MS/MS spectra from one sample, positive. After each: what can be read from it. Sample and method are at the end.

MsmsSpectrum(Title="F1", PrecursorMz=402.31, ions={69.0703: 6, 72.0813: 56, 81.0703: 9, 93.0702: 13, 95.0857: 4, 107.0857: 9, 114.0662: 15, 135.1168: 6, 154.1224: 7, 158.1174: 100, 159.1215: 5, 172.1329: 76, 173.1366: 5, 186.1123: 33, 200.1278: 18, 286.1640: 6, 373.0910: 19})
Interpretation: Small ions: 114.0662 C4H8N3O+, 107.0857 C8H11+, 93.0702 C7H9+, 81.0703 C6H9+, 72.0813 C4H10N+, 69.0703 C5H9+. Retention 250 s.

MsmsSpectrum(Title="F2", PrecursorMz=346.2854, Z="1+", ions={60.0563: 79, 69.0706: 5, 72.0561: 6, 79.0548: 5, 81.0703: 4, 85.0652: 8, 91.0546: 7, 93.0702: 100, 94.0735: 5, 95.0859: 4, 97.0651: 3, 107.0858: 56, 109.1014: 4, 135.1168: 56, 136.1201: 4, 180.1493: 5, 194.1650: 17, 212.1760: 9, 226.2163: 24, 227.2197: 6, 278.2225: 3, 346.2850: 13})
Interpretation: Small ions: 107.0858 C8H11+, 93.0702 C7H9+, 91.0546 C7H7+, 85.0652 C5H9O+. Retention 251 s.

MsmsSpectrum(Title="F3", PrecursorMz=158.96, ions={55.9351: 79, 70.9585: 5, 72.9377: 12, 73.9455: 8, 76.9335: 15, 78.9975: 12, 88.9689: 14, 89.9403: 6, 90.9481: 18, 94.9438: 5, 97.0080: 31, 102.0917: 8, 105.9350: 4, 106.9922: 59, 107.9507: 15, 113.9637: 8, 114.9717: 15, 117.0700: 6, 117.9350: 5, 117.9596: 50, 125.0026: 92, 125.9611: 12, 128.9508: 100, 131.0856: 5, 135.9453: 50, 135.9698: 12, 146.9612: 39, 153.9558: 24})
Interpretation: Reads as inorganic or metal-containing ion. Retention 251 s.

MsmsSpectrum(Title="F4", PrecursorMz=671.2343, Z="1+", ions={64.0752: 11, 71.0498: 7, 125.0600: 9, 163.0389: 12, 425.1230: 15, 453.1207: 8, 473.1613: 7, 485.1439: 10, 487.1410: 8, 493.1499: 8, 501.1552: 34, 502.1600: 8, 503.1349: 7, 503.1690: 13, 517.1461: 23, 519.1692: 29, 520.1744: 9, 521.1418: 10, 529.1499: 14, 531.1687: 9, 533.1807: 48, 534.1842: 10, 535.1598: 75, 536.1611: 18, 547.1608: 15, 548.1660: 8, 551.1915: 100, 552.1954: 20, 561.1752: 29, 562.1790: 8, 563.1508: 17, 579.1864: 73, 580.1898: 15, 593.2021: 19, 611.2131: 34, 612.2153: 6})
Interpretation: Small ions: 125.0600 C7H9O2+, 71.0498 C4H7O+. Retention 251 s.

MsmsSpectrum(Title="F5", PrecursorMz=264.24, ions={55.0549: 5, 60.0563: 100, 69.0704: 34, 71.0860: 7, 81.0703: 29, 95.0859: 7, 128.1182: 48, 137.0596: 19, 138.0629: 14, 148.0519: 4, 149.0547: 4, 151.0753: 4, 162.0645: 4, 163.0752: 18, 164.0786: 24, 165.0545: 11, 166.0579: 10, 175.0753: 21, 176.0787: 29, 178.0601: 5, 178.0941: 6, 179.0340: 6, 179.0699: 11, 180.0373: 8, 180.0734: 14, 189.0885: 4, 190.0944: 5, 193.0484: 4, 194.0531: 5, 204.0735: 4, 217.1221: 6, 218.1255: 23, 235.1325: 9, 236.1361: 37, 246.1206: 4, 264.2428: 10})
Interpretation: Small ions: 128.1182 C6H14N3+, 71.0860 C5H11+, 69.0704 C5H9+. Retention 252 s.

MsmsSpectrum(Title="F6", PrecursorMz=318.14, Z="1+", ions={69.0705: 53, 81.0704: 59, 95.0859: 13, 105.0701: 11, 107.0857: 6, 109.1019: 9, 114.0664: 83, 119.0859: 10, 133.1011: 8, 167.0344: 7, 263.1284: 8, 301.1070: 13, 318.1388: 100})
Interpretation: Small ions: 114.0664 C4H8N3O+, 109.1019 C8H13+, 107.0857 C8H11+, 105.0701 C8H9+, 95.0859 C7H11+, 81.0704 C6H9+, 69.0705 C5H9+. Retention 253 s.

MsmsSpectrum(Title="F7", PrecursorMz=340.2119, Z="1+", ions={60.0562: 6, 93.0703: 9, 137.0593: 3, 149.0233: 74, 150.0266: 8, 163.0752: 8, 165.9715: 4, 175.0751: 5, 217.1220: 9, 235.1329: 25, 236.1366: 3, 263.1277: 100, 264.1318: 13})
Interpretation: Small ions: 93.0703 C7H9+. Retention 253 s.

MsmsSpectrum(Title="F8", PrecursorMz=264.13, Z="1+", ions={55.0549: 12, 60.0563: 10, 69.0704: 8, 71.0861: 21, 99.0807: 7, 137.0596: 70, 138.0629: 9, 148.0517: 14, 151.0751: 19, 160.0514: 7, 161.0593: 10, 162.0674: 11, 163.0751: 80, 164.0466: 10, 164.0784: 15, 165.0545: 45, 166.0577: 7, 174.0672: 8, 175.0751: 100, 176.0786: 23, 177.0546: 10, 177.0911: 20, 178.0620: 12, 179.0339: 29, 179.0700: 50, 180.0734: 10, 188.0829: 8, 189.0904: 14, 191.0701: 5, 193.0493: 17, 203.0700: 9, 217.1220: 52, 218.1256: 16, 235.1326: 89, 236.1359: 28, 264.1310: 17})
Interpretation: Reads as calcium adduct ion (CaC10H26NO2S+). Retention 254 s.

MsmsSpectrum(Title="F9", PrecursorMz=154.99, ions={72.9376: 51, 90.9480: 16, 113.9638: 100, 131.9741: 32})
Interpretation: Reads as inorganic or metal-containing ion. Retention 254 s.

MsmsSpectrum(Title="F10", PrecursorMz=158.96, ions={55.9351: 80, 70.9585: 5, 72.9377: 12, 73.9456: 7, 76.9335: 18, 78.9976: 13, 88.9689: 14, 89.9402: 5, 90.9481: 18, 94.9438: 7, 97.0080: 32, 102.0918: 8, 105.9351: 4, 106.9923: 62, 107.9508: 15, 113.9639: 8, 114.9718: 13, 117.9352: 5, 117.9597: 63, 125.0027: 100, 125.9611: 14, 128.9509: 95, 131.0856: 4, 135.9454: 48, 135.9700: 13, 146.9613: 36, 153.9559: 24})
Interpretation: Reads as inorganic or metal-containing ion. Retention 255 s.

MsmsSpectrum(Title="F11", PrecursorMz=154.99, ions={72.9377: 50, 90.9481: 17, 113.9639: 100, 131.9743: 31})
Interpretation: Reads as inorganic or metal-containing ion. Retention 258 s.

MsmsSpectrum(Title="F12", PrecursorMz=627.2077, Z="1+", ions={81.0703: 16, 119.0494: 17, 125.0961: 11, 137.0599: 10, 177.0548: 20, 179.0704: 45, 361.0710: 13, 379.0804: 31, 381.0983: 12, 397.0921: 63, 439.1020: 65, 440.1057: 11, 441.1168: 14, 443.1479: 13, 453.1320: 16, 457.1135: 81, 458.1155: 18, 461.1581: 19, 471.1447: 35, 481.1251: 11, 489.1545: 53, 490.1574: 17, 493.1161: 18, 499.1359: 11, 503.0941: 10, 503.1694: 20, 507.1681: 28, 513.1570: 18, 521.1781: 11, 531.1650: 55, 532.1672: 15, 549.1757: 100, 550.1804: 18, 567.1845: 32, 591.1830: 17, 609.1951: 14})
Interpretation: Small ions: 125.0961 C8H13O+, 81.0703 C6H9+. Retention 259 s.

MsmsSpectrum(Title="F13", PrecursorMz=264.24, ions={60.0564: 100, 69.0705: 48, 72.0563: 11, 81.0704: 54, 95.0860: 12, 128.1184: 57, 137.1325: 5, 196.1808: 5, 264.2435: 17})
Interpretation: Small ions: 128.1184 C6H14N3+, 69.0705 C5H9+. Retention 259 s.

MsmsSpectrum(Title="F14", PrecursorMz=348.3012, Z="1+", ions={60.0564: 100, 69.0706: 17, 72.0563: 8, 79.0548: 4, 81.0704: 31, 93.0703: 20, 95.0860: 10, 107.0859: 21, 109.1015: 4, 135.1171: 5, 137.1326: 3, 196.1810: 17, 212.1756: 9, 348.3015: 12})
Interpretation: Small ions: 107.0859 C8H11+, 95.0860 C7H11+, 93.0703 C7H9+, 81.0704 C6H9+, 69.0706 C5H9+. Retention 259 s.

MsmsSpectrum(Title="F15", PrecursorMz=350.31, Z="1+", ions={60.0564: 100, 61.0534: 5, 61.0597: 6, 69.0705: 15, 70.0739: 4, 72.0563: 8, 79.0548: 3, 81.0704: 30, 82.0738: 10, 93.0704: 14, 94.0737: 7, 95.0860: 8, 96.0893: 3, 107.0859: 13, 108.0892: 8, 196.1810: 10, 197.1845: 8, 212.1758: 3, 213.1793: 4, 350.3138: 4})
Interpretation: Small ions: 107.0859 C8H11+, 95.0860 C7H11+, 93.0704 C7H9+, 81.0704 C6H9+, 69.0705 C5H9+. Retention 260 s.

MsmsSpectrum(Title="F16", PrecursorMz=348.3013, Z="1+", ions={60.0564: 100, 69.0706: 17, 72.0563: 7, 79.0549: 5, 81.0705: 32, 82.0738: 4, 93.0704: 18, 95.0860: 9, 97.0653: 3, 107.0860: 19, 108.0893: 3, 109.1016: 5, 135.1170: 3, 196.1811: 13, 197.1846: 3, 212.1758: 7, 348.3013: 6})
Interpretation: Small ions: 107.0860 C8H11+, 95.0860 C7H11+, 93.0704 C7H9+, 81.0705 C6H9+, 69.0706 C5H9+. Retention 260 s.

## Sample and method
Species: Euphorbiaceae
Instrument: Q-Exactive Plus
Study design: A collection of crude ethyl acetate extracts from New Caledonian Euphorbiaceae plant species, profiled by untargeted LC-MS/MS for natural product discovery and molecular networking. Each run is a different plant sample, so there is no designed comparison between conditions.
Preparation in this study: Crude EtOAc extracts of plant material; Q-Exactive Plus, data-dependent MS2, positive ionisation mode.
Extract: ethyl acetate
Method: Q-Exactive Plus, ddMS2, positive mode
Material: plant crude extract
Setting: New Caledonia
Project: New Caledonian Euphorbiaceae part1
